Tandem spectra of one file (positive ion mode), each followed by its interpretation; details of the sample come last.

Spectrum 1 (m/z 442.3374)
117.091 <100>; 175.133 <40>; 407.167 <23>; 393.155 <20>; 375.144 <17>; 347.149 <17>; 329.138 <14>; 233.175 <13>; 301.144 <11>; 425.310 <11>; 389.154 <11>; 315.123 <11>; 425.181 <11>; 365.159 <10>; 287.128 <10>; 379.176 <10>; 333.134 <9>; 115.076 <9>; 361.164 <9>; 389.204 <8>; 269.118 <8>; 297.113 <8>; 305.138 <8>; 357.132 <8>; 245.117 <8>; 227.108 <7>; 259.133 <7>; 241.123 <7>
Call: Likely PPG (7), CC(O)COC(C)COC(C)COC(C)COC(C)COC(C)COC(C)CO or a close isomer (C21H44O8, [M+NH4]+). Retention time: 421 s.

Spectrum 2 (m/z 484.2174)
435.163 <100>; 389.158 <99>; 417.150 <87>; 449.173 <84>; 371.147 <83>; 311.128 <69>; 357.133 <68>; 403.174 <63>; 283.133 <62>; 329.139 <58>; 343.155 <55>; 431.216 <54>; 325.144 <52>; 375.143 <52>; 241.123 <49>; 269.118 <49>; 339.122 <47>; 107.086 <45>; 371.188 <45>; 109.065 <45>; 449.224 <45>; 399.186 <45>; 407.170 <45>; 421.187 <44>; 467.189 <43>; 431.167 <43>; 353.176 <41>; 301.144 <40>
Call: Ion formula C23H34NO10+; adduct and structure open. Retention time: 423 s.

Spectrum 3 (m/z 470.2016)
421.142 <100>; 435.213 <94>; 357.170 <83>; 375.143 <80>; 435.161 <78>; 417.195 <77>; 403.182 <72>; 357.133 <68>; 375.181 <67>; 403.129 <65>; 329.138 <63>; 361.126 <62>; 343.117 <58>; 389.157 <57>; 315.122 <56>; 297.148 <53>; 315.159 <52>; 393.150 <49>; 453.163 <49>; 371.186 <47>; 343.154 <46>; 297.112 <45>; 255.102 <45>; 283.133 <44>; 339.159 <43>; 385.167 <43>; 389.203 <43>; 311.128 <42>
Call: Ion formula C22H32NO10+; adduct and structure open. A better scan would help confirm this. Retention time: 424 s.

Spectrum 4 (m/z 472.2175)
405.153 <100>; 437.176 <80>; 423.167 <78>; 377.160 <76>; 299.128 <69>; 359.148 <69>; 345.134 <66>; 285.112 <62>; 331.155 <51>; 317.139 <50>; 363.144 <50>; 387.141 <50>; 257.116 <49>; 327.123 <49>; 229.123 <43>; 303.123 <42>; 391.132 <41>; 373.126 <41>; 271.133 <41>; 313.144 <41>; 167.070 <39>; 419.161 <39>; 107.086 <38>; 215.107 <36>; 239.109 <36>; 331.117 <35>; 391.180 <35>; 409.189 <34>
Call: Ion formula C22H34NO10+; adduct and structure open. This ion alone may not settle the call. Retention time: 425 s.

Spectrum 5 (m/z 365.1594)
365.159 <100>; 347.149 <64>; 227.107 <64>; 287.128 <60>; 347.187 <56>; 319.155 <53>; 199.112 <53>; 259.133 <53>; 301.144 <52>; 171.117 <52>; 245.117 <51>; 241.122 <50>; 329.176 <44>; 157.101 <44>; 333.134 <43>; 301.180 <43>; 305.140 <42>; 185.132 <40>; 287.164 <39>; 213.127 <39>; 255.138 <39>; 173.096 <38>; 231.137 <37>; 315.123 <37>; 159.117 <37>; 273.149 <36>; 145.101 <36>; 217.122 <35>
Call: Likely formula C19H24O7 ([M+H]+, ion C19H25O7+). Confidence 0.88. Retention time: 426 s.
Assigned peaks: 365.159 C19H25O7+ (precursor) | 333.134 C18H21O6+ loss of CH4O | 319.155 C18H23O5+ loss of CH2O2 | 315.123 C18H19O5+ loss of CH6O2 | 305.140 C17H21O5+ loss of C2H4O2 | 301.144 C18H21O4+ loss of CH2O2 + H2O | 287.164 C18H23O3+ loss of CH2O4 | 287.128 C17H19O4+ loss of C2H6O3 | 273.149 C17H21O3+ loss of C2H4O4 | 259.133 C16H19O3+ loss of C3H6O4 | 255.138 C17H19O2+ loss of C2H6O5 | 227.107 C15H15O2+ loss of C4H10O5 | 217.122 C14H17O2+ loss of C5H8O5 | 213.127 C15H17O+ loss of C4H8O6 | 199.112 C14H15O+ loss of C5H10O6 | 173.096 C12H13O+ loss of C7H12O6 | 171.117 C13H15+ loss of C6H10O7 | 159.117 C12H15+ | 157.101 C12H13+ | 145.101 C11H13+

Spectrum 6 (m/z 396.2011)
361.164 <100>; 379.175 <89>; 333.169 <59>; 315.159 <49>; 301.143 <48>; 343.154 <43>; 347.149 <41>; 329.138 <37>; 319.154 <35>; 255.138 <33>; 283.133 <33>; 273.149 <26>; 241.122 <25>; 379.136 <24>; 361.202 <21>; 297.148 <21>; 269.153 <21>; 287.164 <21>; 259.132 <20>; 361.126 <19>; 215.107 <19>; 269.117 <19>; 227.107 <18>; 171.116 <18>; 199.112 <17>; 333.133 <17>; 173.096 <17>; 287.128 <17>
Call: Likely formula C20H26O7 ([M+NH4]+, ion C20H30NO7+). Retention time: 427 s.

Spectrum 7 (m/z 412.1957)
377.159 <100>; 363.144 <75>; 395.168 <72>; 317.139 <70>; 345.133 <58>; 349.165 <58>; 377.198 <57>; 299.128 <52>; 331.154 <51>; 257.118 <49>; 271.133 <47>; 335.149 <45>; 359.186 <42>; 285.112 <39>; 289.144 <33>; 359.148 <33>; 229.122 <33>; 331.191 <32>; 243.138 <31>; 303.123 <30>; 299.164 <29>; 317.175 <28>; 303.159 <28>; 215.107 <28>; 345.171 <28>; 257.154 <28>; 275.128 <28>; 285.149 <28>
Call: Likely formula C20H26O8 ([M+NH4]+, ion C20H30NO8+). Retention time: 428 s.

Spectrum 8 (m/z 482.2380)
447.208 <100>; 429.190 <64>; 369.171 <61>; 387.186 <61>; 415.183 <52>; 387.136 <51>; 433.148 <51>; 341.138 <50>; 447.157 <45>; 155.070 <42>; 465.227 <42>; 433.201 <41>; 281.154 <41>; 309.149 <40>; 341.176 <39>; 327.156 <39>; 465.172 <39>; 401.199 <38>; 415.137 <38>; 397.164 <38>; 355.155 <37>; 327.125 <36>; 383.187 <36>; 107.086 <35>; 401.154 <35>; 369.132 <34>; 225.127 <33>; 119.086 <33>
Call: Ion formula C24H36NO9+; adduct and structure open. Retention time: 429 s.

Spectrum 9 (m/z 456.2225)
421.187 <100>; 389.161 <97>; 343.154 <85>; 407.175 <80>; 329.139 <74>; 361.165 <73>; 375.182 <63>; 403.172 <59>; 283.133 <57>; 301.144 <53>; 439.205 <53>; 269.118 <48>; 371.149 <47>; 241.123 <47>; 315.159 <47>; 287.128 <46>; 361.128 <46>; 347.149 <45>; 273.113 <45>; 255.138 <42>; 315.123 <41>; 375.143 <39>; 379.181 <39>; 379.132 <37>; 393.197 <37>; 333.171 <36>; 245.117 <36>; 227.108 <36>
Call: Likely formula C22H30O9 ([M+NH4]+, ion C22H34NO9+). Retention time: 430 s.

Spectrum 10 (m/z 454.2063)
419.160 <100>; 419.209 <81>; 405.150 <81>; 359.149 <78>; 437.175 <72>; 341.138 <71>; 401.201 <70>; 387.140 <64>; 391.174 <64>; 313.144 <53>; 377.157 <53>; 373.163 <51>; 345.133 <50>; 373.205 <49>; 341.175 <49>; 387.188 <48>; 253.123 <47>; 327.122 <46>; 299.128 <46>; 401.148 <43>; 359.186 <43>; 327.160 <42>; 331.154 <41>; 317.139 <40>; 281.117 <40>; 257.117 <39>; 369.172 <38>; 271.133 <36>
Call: Ion formula C22H32NO9+; adduct and structure open. A better scan would help confirm this. Retention time: 432 s.

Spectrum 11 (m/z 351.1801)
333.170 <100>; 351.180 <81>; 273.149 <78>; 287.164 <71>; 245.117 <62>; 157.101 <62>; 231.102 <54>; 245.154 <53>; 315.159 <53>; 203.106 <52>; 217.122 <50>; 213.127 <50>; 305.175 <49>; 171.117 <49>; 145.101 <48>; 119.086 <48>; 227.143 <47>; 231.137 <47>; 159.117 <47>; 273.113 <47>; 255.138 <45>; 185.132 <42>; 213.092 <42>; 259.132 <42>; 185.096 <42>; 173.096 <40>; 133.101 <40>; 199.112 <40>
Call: Likely formula C19H26O6 ([M+H]+, ion C19H27O6+). Confidence 0.90. Retention time: 432 s.
Assigned peaks: 351.180 C19H27O6+ (precursor) | 305.175 C18H25O4+ loss of CH2O2 | 287.164 C18H23O3+ loss of CH2O2 + H2O | 273.149 C17H21O3+ loss of C2H6O3 | 273.113 C16H17O4+ loss of C3H10O2 | 255.138 C17H19O2+ loss of C2H8O4 | 245.154 C16H21O2+ loss of C3H6O4 | 231.102 C14H15O3+ loss of C5H12O3 | 217.122 C14H17O2+ loss of C5H10O4 | 213.127 C15H17O+ loss of C4H10O5 | 199.112 C14H15O+ loss of C5H12O5 | 185.132 C14H17+ loss of C5H10O6 | 185.096 C13H13O+ loss of C6H14O5 | 173.096 C12H13O+ loss of C7H14O5 | 171.117 C13H15+ loss of C6H12O6 | 159.117 C12H15+ loss of C7H12O6 | 157.101 C12H13+ loss of C7H14O6 | 145.101 C11H13+ | 133.101 C10H13+ | 119.086 C9H11+

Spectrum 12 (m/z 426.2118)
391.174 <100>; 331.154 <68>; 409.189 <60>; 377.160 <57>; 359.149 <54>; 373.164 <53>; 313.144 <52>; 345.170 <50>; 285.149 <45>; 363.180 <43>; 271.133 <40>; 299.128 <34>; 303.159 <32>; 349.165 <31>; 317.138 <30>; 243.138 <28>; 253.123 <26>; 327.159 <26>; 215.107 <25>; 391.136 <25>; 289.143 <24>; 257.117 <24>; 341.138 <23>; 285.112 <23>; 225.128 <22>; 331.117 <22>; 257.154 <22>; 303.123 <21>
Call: Likely formula C21H28O8 ([M+NH4]+, ion C21H32NO8+). Retention time: 433 s.

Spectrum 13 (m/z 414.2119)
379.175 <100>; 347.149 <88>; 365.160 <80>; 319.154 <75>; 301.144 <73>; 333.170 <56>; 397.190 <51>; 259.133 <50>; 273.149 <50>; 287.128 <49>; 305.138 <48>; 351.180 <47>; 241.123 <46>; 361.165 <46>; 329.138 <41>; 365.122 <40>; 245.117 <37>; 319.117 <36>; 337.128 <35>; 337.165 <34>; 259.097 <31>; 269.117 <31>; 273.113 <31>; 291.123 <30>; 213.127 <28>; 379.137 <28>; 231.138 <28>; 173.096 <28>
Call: Likely formula C20H28O8 ([M+NH4]+, ion C20H32NO8+). Retention time: 434 s.

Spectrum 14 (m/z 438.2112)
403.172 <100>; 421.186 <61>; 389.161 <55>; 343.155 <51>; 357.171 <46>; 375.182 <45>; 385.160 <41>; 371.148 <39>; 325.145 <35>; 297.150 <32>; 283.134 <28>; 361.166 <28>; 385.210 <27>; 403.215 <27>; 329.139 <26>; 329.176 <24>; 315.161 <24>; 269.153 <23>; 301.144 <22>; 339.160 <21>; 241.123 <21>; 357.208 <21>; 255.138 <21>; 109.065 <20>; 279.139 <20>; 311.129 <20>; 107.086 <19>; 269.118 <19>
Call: Ion formula C22H32NO8+; adduct and structure open. Confidence 1.00. Retention time: 436 s.
Assigned peaks: 389.161 C21H25O7+ loss of CH7NO | 385.210 C19H31NO7+• | 375.182 C21H27O6+ loss of CH5NO2 | 361.166 C20H25O6+ loss of C2H7NO2 | 357.171 C21H25O5+ loss of CH7NO3 | 343.155 C20H23O5+ loss of C2H9NO3 | 339.160 C21H23O4+ loss of CH9NO4 | 329.176 C20H25O4+ loss of C2H7NO4 | 329.139 C19H21O5+ loss of C3H11NO3 | 325.145 C20H21O4+ loss of C2H11NO4 | 315.161 C19H23O4+ loss of C3H9NO4 | 311.129 C19H19O4+ loss of C3H13NO4 | 301.144 C18H21O4+ loss of C4H11NO4 | 297.150 C19H21O3+ loss of C3H11NO5 | 279.139 C19H19O2+ loss of C3H13NO6 | 241.123 C16H17O2+ loss of C6H15NO6 | 109.065 C7H9O+ | 107.086 C8H11+

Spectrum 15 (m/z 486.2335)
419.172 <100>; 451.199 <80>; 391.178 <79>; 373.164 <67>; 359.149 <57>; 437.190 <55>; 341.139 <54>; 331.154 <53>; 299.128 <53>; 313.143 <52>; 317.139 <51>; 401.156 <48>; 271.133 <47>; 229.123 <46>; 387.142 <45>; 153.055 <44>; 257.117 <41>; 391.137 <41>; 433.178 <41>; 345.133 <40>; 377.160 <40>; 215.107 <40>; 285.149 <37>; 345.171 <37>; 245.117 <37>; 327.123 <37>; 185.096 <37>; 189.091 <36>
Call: Likely formula C23H32O10 ([M+NH4]+, ion C23H36NO10+). Retention time: 442 s.

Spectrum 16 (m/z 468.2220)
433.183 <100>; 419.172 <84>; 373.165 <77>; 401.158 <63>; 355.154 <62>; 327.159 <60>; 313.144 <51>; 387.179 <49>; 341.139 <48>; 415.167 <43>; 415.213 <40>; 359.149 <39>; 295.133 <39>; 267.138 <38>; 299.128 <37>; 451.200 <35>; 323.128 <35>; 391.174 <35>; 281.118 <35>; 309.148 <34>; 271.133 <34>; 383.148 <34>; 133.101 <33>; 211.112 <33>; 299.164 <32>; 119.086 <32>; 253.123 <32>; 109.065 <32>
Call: Likely formula C23H30O9 ([M+NH4]+, ion C23H34NO9+). Retention time: 443 s.

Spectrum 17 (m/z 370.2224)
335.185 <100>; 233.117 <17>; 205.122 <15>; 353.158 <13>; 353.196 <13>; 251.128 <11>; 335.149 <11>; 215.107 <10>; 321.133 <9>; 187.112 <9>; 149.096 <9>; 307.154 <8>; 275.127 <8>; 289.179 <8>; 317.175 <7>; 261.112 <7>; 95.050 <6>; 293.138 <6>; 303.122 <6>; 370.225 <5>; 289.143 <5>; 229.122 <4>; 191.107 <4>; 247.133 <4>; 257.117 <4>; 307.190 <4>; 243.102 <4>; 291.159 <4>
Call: Likely formula C19H28O6 ([M+NH4]+, ion C19H32NO6+). Retention time: 444 s.

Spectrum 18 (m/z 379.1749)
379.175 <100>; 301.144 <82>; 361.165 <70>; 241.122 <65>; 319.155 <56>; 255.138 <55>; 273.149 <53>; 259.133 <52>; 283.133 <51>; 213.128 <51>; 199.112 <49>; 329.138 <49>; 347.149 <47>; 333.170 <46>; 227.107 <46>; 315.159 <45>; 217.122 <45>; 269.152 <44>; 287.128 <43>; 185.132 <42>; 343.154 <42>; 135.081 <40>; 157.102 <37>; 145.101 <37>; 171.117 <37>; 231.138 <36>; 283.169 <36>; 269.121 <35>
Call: Likely formula C20H26O7 ([M+H]+, ion C20H27O7+). Confidence 0.89. Retention time: 447 s.
Assigned peaks: 379.175 C20H27O7+ (precursor) | 361.165 C20H25O6+ loss of H2O | 347.149 C19H23O6+ loss of CH4O | 319.155 C18H23O5+ loss of C2H4O2 | 301.144 C18H21O4+ loss of C2H6O3 | 287.128 C17H19O4+ loss of C3H8O3 | 283.133 C18H19O3+ loss of C2H8O4 | 273.149 C17H21O3+ loss of C3H6O4 | 259.133 C16H19O3+ loss of C4H8O4 | 241.122 C16H17O2+ loss of C4H10O5 | 231.138 C15H19O2+ loss of C5H8O5 | 227.107 C15H15O2+ loss of C5H12O5 | 217.122 C14H17O2+ loss of C6H10O5 | 213.128 C15H17O+ loss of C5H10O6 | 199.112 C14H15O+ loss of C6H12O6 | 185.132 C14H17+ loss of C6H10O7 | 171.117 C13H15+ | 157.102 C12H13+ | 145.101 C11H13+ | 135.081 C9H11O+

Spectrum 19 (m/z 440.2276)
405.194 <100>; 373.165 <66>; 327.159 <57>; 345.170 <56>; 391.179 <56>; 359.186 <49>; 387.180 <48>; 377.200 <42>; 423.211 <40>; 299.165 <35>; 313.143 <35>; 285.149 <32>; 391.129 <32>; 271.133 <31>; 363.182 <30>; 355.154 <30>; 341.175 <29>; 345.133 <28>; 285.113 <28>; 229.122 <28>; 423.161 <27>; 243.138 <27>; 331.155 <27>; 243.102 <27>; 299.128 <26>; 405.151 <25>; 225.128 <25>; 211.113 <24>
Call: Likely formula C22H30O8 ([M+NH4]+, ion C22H34NO8+). Retention time: 447 s.

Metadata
Source given for the study: environmental samples
Mass spectrometer: Q Exactive
Preparation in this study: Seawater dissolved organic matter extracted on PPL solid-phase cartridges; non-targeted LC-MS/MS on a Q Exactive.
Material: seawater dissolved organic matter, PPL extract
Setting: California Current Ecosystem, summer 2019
Extract: PPL solid-phase extraction
Study: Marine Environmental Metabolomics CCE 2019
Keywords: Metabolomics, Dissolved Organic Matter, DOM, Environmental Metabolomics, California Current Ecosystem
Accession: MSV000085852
